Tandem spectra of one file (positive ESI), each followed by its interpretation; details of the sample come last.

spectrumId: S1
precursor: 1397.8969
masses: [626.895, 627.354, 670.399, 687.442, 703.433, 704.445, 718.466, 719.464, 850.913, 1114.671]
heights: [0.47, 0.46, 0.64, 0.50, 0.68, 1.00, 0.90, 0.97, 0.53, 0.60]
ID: Tentative composition C77H130NaO20+. A better scan would help confirm this. Some main peaks are unassigned, so the spectrum may be mixed. RT 1155 s.

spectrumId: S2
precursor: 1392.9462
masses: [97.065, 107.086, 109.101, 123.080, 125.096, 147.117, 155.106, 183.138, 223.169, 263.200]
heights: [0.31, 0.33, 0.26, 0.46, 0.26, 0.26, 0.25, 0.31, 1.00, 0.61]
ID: Tentative composition C77H134NO20+. This ion alone may not settle the call. Confidence 0.81. RT 1156 s.
Annotated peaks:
  109.101 C8H13+
  107.086 C8H11+
  97.065 C6H9O+

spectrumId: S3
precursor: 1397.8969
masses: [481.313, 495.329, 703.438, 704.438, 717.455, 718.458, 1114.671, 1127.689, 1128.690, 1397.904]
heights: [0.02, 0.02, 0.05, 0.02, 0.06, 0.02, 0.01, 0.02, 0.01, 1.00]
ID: Tentative composition C77H130NaO20+. A better scan would help confirm this. RT 1157 s.

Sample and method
Species: Theonella swinhoei
Instrument: Q Exactive
Preparation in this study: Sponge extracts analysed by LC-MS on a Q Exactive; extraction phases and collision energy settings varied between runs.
Title: Theonella swinhoei (white chemotype)
